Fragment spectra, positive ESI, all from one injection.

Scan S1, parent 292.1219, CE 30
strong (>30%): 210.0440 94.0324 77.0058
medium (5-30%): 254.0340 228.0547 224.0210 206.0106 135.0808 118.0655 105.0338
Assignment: By mass alone: 135.0808 C9H11O+, 118.0655 C8H8N+. Tentative formulas, best first: C12H22NO5S+ 0.43.

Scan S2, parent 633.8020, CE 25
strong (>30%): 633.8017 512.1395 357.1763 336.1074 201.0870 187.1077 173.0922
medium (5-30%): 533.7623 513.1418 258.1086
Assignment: By mass alone: 173.0922 C7H13N2O3+.

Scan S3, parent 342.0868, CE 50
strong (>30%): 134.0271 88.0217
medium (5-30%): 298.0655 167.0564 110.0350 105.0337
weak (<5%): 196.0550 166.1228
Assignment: Tentative formulas, best first: C12H16N5O5S+ 0.82. The first would be C12H15N5O5S as [M+H]+. If C12H16N5O5S+: fragment formulas: 167.0564 C6H7N4O2+, 134.0271 C4H8NO2S+, 88.0217 C3H6NS+.

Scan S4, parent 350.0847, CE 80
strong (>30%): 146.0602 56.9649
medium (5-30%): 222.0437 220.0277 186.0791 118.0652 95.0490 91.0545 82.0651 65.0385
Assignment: [M+Na]+ of C14H17NO8; probably Acetaminophen glucuronide, CC(=O)Nc1ccc(OC2OC(C(=O)O)C(O)C(O)C2O)cc1 or a near isomer. A better scan would help confirm this. Estimated probability 0.87.
Possible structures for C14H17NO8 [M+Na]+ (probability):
- Acetaminophen glucuronide, CC(=O)Nc1ccc(OC2OC(C(=O)O)C(O)C(O)C2O)cc1 31%
- CC(=O)Nc1ccccc1OC1OC(C(=O)O)C(O)C(O)C1O 7%
- none of these 62%

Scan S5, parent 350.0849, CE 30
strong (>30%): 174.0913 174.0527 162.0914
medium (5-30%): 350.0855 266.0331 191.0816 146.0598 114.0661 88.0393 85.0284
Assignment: Neutral losses: C6H8O6 to 174.0527. [M+Na]+ of C14H17NO8; probably Acetaminophen glucuronide, CC(=O)Nc1ccc(OC2OC(C(=O)O)C(O)C(O)C2O)cc1 or a near isomer. A better scan would help confirm this. Estimated probability 0.87.
Possible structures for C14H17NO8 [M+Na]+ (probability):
- Acetaminophen glucuronide, CC(=O)Nc1ccc(OC2OC(C(=O)O)C(O)C(O)C2O)cc1 31%
- CC(=O)Nc1ccccc1OC1OC(C(=O)O)C(O)C(O)C1O 7%
- none of these 62%

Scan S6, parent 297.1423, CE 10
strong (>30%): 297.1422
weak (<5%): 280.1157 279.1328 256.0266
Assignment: Neutral losses: NH3 to 280.1157, H2O to 279.1328. C12H22N2NaO5+; most likely C12H22N2O5 as [M+Na]+. No structure assigned. Class: Carboxylic acids and derivatives. Estimated probability 0.80.
Possible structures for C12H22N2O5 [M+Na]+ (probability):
- 2-amino-6-(5-carboxypentanoylamino)hexanoic acid, NC(CCCCNC(=O)CCCCC(=O)O)C(=O)O (in silico) 7%
- NC(CCCNC(=O)CCCCCC(=O)O)C(=O)O (in silico) 4%
- none of these 89%

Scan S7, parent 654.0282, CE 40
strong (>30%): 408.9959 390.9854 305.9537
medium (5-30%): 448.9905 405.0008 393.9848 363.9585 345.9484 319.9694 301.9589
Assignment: Likely inorganic or metal-containing ion. Estimated probability 0.80.

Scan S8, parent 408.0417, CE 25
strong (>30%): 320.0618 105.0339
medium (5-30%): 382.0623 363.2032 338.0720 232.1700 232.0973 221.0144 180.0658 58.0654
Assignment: By mass alone: 58.0654 C3H8N+. Tentative formulas, best first: C14H18NO9S2+ 0.13; C17H15ClN3O5S+ 0.10.

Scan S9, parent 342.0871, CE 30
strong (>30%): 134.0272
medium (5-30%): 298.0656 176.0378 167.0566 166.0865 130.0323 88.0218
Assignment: By mass alone: 167.0566 C6H7N4O2+, 166.0865 C9H12NO2+. Tentative formulas, best first: C12H16N5O5S+ 0.80. The first would be C12H15N5O5S as [M+H]+.

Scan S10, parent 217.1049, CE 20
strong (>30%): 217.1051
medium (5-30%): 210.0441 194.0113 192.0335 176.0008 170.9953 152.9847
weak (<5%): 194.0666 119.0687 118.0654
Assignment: By mass alone: 118.0654 C8H8N+.

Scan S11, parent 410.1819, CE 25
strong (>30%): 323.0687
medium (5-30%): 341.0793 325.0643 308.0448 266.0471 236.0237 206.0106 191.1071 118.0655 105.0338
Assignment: Ion formula probably C20H28NO8+. This ion alone may not settle the call. Much of the strong signal is not assigned to this ion.

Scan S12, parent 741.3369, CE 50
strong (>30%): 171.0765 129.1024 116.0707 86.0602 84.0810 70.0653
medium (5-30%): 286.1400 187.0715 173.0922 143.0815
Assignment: By mass alone: 129.1024 C6H13N2O+, 84.0810 C5H10N+, 70.0653 C4H8N+. Commonly read as 84.0810 (lysine or pipecolate immonium), 70.0653 (proline immonium), though other structures fit.

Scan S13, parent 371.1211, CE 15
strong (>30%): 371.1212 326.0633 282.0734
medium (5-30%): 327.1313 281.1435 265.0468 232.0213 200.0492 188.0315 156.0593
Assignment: Neutral losses: CO2 to 327.1313, C2H7N to 326.0633. Fragments: 326.0633 C13H16N3O3S2+, 282.0734 C12H16N3OS2+. Ion formula probably C15H23N4O3S2+. Estimated probability 0.56.

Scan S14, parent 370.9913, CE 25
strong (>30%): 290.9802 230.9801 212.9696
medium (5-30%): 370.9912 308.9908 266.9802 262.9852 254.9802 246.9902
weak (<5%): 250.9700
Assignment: Likely inorganic or metal-containing ion. Estimated probability 0.80.

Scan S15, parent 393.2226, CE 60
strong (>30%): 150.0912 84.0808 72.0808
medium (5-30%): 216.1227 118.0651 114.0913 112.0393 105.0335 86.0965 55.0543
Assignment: Ion formula probably C17H33N2O8+. Estimated probability 0.65.

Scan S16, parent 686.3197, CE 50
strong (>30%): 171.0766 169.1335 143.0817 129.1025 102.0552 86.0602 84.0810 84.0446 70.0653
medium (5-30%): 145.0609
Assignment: By mass alone: 171.0766 C7H11N2O3+, 86.0602 C4H8NO+, 70.0653 C4H8N+. Commonly read as 70.0653 (proline immonium), though other structures fit.

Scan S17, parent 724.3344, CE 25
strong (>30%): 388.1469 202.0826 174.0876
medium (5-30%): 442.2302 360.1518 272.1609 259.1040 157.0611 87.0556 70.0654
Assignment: By mass alone: 174.0876 C6H12N3O3+, 157.0611 C6H9N2O3+, 70.0654 C4H8N+. Commonly read as 70.0654 (proline immonium), though other structures fit.

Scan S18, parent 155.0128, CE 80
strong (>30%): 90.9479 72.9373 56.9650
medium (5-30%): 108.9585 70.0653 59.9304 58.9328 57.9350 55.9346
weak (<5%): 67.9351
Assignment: Likely inorganic or metal-containing ion. Estimated probability 0.80.

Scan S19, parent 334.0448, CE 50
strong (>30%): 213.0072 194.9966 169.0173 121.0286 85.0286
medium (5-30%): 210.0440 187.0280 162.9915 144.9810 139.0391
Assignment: Probably not a sample metabolite as such: calcium adduct ion, CaC10H16NO9+. Estimated probability 0.60.

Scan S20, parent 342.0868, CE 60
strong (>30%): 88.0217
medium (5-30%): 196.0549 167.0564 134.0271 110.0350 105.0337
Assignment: By mass alone: 167.0564 C6H7N4O2+, 110.0350 C4H4N3O+. Tentative formulas, best first: C12H16N5O5S+ 0.78. The first would be C12H15N5O5S as [M+H]+.

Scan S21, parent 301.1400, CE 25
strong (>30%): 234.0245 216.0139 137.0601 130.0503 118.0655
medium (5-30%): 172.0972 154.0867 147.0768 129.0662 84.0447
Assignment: Neutral losses: C5H7NO3 to 172.0972. C13H21N2O6+; most likely C13H20N2O6 as [M+H]+. No structure assigned. Class: Carboxylic acids and derivatives. Estimated probability 0.87.

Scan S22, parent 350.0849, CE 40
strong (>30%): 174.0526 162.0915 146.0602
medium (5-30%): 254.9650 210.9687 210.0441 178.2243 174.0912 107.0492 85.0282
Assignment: Neutral losses: C6H8O6 to 174.0526. [M+Na]+ of C14H17NO8; probably Acetaminophen glucuronide, CC(=O)Nc1ccc(OC2OC(C(=O)O)C(O)C(O)C2O)cc1 or a near isomer. A better scan would help confirm this. Estimated probability 0.87.
Possible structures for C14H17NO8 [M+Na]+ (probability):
- Acetaminophen glucuronide, CC(=O)Nc1ccc(OC2OC(C(=O)O)C(O)C(O)C2O)cc1 31%
- CC(=O)Nc1ccccc1OC1OC(C(=O)O)C(O)C(O)C1O 7%
- none of these 62%

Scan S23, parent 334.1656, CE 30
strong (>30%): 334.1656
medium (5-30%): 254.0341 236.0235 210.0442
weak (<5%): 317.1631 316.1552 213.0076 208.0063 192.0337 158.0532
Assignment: Neutral losses: H2O to 316.1552. Ion formula probably C18H24NO5+.

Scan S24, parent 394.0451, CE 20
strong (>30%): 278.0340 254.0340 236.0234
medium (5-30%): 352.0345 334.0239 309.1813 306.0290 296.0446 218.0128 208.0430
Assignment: Neutral losses: C2H2O to 352.0345, C2H4O2 to 334.0239, C6H8O6 to 218.0128.

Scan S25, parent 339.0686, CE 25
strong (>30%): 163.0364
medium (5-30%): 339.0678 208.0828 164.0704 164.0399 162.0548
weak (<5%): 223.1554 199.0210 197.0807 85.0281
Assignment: Neutral losses: C6H8O6 to 163.0364. C13H16NaO9+; most likely C13H16O9 as [M+Na]+. No structure assigned. Estimated probability 0.78.
Possible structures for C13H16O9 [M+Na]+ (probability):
- COc1cccc(OC2OC(C(=O)O)C(O)C(O)C2O)c1O 11%
- none of these 89%

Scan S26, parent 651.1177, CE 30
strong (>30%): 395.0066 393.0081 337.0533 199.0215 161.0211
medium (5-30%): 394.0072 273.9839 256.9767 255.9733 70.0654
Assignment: By mass alone: 70.0654 C4H8N+. Commonly read as 70.0654 (proline immonium), though other structures fit.

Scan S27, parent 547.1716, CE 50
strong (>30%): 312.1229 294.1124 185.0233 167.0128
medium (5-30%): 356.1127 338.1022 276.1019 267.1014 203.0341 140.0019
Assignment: Tentative formulas, best first: C21H31N4O11S+ 0.20.

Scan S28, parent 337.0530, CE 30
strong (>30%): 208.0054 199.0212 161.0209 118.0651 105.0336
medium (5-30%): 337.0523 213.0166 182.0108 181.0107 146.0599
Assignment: Neutral losses: C6H8O6 to 161.0209. C13H14NaO9+; most likely C13H14O9 as [M+Na]+. No structure assigned. This ion alone may not settle the call. Estimated probability 0.92.

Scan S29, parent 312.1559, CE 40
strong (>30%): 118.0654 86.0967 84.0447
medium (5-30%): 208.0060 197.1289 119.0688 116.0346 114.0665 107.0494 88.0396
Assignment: Peaks explained: 118.0654 C8H8N+, 88.0396 C3H6NO2+, 86.0967 C5H12N+, 84.0447 C4H6NO+. Ion formula probably C14H22N3O5+. Estimated probability 0.71.

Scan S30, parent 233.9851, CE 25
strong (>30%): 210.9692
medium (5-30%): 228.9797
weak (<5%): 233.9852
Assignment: Likely inorganic or metal-containing ion. Estimated probability 0.80.

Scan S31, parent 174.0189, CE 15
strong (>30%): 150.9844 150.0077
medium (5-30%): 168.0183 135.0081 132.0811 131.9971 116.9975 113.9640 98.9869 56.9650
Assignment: Neutral losses: C2H5NO2 to 98.9869.

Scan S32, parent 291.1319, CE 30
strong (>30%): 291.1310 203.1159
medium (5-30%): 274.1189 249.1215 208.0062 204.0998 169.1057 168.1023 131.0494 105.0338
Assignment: Neutral losses: C2H2O to 249.1215. Assigned ions: 249.1215 C11H18N2NaO3+, 204.0998 C10H15NNaO2+, 203.1159 C10H16N2NaO+, 168.1023 C9H14NO2+, 131.0494 C9H7O+, 105.0338 C7H5O+. Ion formula probably C13H20N2NaO4+. Estimated probability 0.81.

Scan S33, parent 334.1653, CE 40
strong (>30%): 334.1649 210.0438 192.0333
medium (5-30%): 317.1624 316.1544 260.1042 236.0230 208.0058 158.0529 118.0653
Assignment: Neutral losses: H2O to 316.1544. Ion formula probably C18H24NO5+.

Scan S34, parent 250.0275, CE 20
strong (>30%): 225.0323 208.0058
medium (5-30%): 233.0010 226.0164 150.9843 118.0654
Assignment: Probably not a sample metabolite as such: iron adduct ion, FeC9H12N3O2+. Estimated probability 0.64.

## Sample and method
Organism listed for the study: Homo sapiens
Study: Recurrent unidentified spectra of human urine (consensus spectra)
